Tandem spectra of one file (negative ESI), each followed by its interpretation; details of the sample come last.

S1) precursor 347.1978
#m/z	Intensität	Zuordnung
59.0136	30.3	C2H3O2-
96.9595	14.4
125.0243	11.1	C6H5O3-
164.0709	9.2
171.1020	10.2	C9H15O3- loss of C9H17ClO
185.1177	25.7	C10H17O3- loss of C8H15ClO
246.1411	10.4
259.0426	28.9
259.1062	15.1
291.1949	22.4
293.2108	9.8	C18H29O3- loss of H3ClO
303.0970	8.8
311.2217	100.0	C18H31O4- loss of HCl
312.2241	9.7
Annotation?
Likely formula C18H32O4 ([M+Cl]-, ion C18H32ClO4-). Eluted at 240 s. Collision energy 30.

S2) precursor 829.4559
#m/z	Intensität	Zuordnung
89.0241	1.2
99.0084	2.3	C4H3O3-
101.0241	1.2
103.0033	1.9	C3H3O4-
113.0240	13.2	C5H5O3-
131.0343	1.4
175.0241	4.6	C6H7O6-
193.0344	10.5	C6H9O7-
289.0552	1.9	C11H13O9-
351.0551	35.4	C12H15O12-
352.0583	3.0
653.4252	2.1	C36H61O10- loss of C6H8O6
767.4538	1.4	C41H67O13- loss of CH2O3
829.4543	100.0	precursor
What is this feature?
Best ion formula, uncertain: C42H69O16-. Eluted at 238 s. Collision energy 30.

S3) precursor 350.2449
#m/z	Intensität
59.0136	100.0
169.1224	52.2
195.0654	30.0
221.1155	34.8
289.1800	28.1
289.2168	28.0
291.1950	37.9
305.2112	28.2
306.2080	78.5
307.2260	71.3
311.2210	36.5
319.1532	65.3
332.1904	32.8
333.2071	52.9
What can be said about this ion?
By mass alone: 169.1224 C10H17O2-, 59.0136 C2H3O2-. No formula scored well. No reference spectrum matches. Eluted at 240 s. Collision energy 30.

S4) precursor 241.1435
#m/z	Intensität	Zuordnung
57.0343	1.7
59.0134	1.1
179.1435	34.4	C12H19O- loss of CH2O3
180.1469	2.6
197.1539	47.6	C12H21O2- loss of CO2
198.1576	3.4
223.1330	40.7	C13H19O3- loss of H2O
224.0277	3.7
224.1368	4.0
225.0249	6.2
241.1436	100.0	precursor
What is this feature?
A weak lead: FA 13:2;O2, C13H22O4, [M-H]-. Eluted at 240 s. Collision energy 30.

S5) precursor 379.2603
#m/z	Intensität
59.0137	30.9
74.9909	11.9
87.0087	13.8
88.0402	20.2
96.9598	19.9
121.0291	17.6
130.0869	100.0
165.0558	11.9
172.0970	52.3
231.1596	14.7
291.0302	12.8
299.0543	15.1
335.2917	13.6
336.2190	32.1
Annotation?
By mass alone: 172.0970 C8H14NO3-, 130.0869 C6H12NO2-, 88.0402 C3H6NO2-, 87.0087 C3H3O3-, 59.0137 C2H3O2-. No formula scored well. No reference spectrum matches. Eluted at 236 s. Collision energy 30.

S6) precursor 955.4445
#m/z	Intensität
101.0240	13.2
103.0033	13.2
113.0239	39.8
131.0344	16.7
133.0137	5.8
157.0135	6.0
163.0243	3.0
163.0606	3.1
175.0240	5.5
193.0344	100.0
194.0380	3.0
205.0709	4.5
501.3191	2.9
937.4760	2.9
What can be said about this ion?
By mass alone: 157.0135 C6H5O5-, 131.0344 C5H7O4-, 113.0239 C5H5O3-, 103.0033 C3H3O4-, 101.0240 C4H5O3-. Commonly read as 113.0239 (hexuronic acid or hexose fragment), though other structures fit. No formula scored well. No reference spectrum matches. Eluted at 238 s. Collision energy 30.

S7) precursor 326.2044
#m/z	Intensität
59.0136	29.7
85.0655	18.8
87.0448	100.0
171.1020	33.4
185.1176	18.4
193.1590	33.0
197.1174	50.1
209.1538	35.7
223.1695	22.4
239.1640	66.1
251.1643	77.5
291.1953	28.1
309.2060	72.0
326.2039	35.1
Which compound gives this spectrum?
Best ion formula, uncertain: C18H29O5-. What was isolated is the M+1 isotope of that ion. Eluted at 238 s. Collision energy 30.

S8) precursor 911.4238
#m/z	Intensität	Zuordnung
113.0240	3.8
439.3196	40.3	C29H43O3-
440.3232	6.1
483.3091	28.4	C30H43O5-
484.3126	4.4
501.3192	6.1	C30H45O6-
543.3298	100.0	C32H47O7-
544.3333	18.8
585.3402	14.9	C34H49O8-
586.3426	2.6
747.3929	13.0	C40H59O13- loss of C5H8O6
748.3966	3.1
867.4343	13.0	C44H67O17- loss of CO2
868.4373	3.3
Which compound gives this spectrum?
[M-H]- of C45H68O19; a weak lead is 3-(6'-O-Malonyl)-Glu-28-Glu Medicagenic acid (NMR), CC1(C)CCC2(C(=O)OC3OC(CO)C(O)C(O)C3O)CCC3(C)C(=CCC4C5(C)CC(O)C(OC6OC(COC(=O)CC(=O)O)C(O)C(O)C6O)C(C)(C(=O)O)C5CCC43C)C2C1 or something close to it. Eluted at 239 s. Collision energy 30.

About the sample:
Species: Medicago sativa (alfalfa silage)
Instrument: Thermo Orbitrap Exploris 120
Study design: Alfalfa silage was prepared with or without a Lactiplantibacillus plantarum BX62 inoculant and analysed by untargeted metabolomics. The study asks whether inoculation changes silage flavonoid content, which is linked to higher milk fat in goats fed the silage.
Method: negative mode
Material: alfalfa silage
Treatment: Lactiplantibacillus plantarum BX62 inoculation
Run details: factor: BX62 inoculation; sample source: BX62 Silage
Project: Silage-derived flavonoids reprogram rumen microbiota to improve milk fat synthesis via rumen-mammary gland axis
